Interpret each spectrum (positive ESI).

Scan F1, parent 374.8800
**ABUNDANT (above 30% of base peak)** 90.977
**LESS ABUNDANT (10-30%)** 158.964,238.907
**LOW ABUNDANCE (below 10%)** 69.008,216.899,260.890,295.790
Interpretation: Reads as inorganic or metal-containing ion. Retention 436 s.

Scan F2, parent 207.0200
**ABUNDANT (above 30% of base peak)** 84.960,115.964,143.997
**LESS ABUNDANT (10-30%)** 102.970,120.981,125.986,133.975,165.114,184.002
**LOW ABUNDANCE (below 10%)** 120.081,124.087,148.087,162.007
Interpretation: Probably not a sample metabolite as such: calcium adduct ion, CaC8H9NO3+. Retention 438 s.

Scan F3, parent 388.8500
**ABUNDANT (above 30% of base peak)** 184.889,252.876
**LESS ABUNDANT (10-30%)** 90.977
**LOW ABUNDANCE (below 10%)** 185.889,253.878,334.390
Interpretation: Reads as inorganic or metal-containing ion. Retention 445 s.

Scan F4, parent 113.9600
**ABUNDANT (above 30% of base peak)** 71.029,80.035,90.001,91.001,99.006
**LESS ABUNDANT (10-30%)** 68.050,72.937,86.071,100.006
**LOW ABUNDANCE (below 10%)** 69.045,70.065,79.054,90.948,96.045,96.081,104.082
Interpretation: Unknown. Retention 446 s.

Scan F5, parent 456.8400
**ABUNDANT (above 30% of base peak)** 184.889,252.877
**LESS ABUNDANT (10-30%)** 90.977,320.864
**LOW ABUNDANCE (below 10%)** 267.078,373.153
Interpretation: Reads as inorganic or metal-containing ion. Retention 447 s.

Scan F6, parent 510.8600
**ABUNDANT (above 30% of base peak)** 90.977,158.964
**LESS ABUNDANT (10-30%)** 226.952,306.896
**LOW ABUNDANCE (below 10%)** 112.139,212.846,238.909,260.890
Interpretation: Reads as inorganic or metal-containing ion. Retention 449 s.

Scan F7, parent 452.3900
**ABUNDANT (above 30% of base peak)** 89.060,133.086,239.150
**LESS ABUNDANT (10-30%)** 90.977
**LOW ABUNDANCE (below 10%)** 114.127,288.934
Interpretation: Fragments with one fitting formula: 133.086 C6H13O3+, 114.127 C7H16N+, 89.060 C4H9O2+. Retention 456 s.

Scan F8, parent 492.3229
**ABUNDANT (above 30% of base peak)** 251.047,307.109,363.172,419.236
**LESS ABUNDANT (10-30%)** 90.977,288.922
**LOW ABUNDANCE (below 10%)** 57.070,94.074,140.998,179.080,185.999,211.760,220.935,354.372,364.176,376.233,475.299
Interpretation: Tentatively bis(2,4-ditert-butylphenyl) hydrogen phosphate, CC(C)(C)c1ccc(OP(=O)(O)Oc2ccc(C(C)(C)C)cc2C(C)(C)C)c(C(C)(C)C)c1 (C28H43O4P, [M+NH4]+). Retention 464 s.
Possible structures for C28H43O4P [M+NH4]+ (probability): 0.64 bis(2,4-ditert-butylphenyl) hydrogen phosphate, CC(C)(C)c1ccc(OP(=O)(O)Oc2ccc(C(C)(C)C)cc2C(C)(C)C)c(C(C)(C)C)c1; 0.04 bis(2,6-ditert-butylphenyl) hydrogen phosphate, CC(C)(C)c1cccc(C(C)(C)C)c1OP(=O)(O)Oc1c(C(C)(C)C)cccc1C(C)(C)C; 0.03 bis(3,5-ditert-butylphenyl) hydrogen phosphate, CC(C)(C)c1cc(OP(=O)(O)Oc2cc(C(C)(C)C)cc(C(C)(C)C)c2)cc(C(C)(C)C)c1; 0.29 something else
Assigned peaks: 475.299 = C28H44O4P+ (NH3 lost); 419.236 = C24H36O4P+ (C4H11N lost); 363.172 = C20H28O4P+; 307.109 = C16H20O4P+; 251.047 = C12H12O4P+; 57.070 = C4H9+

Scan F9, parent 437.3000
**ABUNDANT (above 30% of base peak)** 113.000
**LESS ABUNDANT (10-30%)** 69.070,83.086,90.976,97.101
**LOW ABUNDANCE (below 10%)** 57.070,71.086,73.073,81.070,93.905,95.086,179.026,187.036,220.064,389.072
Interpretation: Likely formula C22H45O6P ([M+H]+, ion C22H46O6P+). Retention 465 s.
Possible structures for C22H45O6P [M+H]+ (probability): 0.18 CCCCCCCCC=CCCCCCCCCOCC(O)COP(=O)(O)OC (in silico); 0.82 something else
Assigned peaks: 187.036 = C4H12O6P+; 113.000 = CH6O4P+; 97.101 = C7H13+; 95.086 = C7H11+; 83.086 = C6H11+; 81.070 = C6H9+; 71.086 = C5H11+; 69.070 = C5H9+; 57.070 = C4H9+

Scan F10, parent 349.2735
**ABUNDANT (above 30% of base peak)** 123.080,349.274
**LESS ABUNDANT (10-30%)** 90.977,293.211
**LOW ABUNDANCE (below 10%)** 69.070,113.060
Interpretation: Best ion formula, uncertain: C22H37O3+. Retention 467 s.
Possible structures for C22H36O3 [M+H]+ (probability): 0.33 CCCC=Cc1oc(CCCCCCCCCCC(=O)O)c(C)c1C; 0.06 CC1CCC(C(C)C)C2(C1)OCC(CC1=CC(=O)CC(C)(C)C1)CO2; 0.06 2-butoxy-3,5,6-tributylcyclohexa-2,5-diene-1,4-dione, CCCCOC1=C(CCCC)C(=O)C(CCCC)=C(CCCC)C1=O; 0.05 CC(=O)OCCC(C)CCC1(C)C(C)CCC2(C)C(C=O)=CCCC21; 0.50 something else
Assigned peaks: 349.274 = precursor; 293.211 = C18H29O3+ (C4H8 lost); 123.080 = C8H11O+; 113.060 = C6H9O2+; 69.070 = C5H9+

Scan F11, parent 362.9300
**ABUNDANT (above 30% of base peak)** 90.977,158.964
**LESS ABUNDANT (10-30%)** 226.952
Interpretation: Probably not a sample metabolite as such: salt cluster ion, C2H9O10SNa6+. Retention 469 s.

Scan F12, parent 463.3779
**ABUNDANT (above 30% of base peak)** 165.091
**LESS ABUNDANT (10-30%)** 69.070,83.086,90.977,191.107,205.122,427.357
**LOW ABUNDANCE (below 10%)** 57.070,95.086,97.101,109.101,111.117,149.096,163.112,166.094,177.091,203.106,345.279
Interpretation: [M+H]+ of C29H50O4; a weak lead is Cc1c(C)c2c(c(C)c1O)CCC(C)(CCCC(C)CCCC(C)(O)CCCC(C)(C)O)O2 or something close to it. Retention 475 s.
Possible structures for C29H50O4 [M+H]+ (probability): 0.39 Cc1c(C)c2c(c(C)c1O)CCC(C)(CCCC(C)CCCC(C)(O)CCCC(C)(C)O)O2; 0.06 Cc1c(C)c2c(c(C)c1O)CCC(C)(CCCC(C)CC(O)CC(C)CCCC(C)(C)O)O2; 0.55 something else
Assigned peaks: 427.357 = C29H47O2+ (2 H2O lost); 205.122 = C13H17O2+; 191.107 = C12H15O2+; 177.091 = C11H13O2+; 165.091 = C10H13O2+; 163.112 = C11H15O+; 149.096 = C10H13O+; 95.086 = C7H11+; 83.086 = C6H11+; 69.070 = C5H9+

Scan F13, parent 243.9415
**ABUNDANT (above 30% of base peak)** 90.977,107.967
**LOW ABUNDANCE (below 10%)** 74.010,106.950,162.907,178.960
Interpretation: Reads as inorganic or metal-containing ion. Retention 483 s.

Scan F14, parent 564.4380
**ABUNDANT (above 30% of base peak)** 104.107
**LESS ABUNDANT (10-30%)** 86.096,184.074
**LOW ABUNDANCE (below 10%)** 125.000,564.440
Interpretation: Likely formula C30H62NO6P ([M+H]+, ion C30H63NO6P+). Retention 484 s.
Assigned peaks: 564.440 = precursor; 184.074 = C5H15NO4P+; 125.000 = C2H6O4P+; 104.107 = C5H14NO+; 86.096 = C5H12N+

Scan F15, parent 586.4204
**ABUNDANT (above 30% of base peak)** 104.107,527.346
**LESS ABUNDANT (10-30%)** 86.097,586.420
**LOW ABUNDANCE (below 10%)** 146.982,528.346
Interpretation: Likely the lipid LPC O-22:1 (C30H62NO6P, [M+Na]+). Retention 484 s.
Assigned peaks: 586.420 = precursor; 527.346 = C27H53NaO6P+ (C3H9N lost); 146.982 = C2H5NaO4P+; 104.107 = C5H14NO+; 86.097 = C5H12N+

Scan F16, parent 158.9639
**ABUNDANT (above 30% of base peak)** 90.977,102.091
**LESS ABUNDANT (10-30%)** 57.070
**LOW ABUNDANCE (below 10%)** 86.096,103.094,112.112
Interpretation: Reads as inorganic or metal-containing ion. A better scan would help confirm this. Retention 498 s.

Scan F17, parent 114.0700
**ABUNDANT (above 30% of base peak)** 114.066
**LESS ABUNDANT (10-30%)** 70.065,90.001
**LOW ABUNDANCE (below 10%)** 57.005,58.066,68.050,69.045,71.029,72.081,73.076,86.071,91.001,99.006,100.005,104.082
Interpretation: No annotation. Retention 502 s.

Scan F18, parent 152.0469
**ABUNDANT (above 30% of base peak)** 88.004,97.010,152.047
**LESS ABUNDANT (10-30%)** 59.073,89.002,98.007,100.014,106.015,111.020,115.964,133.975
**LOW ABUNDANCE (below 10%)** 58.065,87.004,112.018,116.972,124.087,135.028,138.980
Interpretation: Best ion formula, uncertain: C6H11KNO+. Another ion of the same compound would help confirm this. Much of the strong signal is not assigned to this ion. Retention 505 s.

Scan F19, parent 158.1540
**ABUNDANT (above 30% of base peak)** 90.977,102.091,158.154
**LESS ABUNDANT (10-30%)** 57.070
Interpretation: Likely formula C9H19NO ([M+H]+, ion C9H20NO+). Retention 570 s.

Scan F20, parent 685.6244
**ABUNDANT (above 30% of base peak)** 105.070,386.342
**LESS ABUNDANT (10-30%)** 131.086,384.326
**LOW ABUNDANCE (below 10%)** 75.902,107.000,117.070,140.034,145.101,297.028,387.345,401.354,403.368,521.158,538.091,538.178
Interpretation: Likely formula C44H80N2O3 ([M+H]+, ion C44H81N2O3+). Likely class: Fatty Acyls. Retention 596 s.
Possible structures for C44H80N2O3 [M+H]+ (probability): 0.30 CCCCCCCCCCCCCCCCCC(=O)NCc1cccc(CNC(=O)CCCCCCCCCCC(O)CCCCCC)c1; 0.70 something else
Assigned peaks: 403.368 = C26H47N2O+; 386.342 = C26H44NO+; 384.326 = C26H42NO+; 145.101 = C11H13+; 140.034 = C6H6NO3+; 131.086 = C10H11+; 117.070 = C9H9+; 105.070 = C8H9+

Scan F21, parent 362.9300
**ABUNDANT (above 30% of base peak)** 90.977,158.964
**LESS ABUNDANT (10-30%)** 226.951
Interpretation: Probably not a sample metabolite as such: salt cluster ion, C2H9O10SNa6+. Retention 619 s.

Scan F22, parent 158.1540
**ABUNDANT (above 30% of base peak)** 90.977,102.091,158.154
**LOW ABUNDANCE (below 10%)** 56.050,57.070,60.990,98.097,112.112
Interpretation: Likely formula C9H19NO ([M+H]+, ion C9H20NO+). Retention 630 s.

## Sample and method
Organism: Homo sapiens
Instrument: Q Exactive
Preparation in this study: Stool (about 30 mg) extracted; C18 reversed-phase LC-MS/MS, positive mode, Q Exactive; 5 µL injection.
Material: feces
Method: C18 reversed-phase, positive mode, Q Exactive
Clinical group: inflammatory bowel disease
Dataset: SEED - Hyperbaric
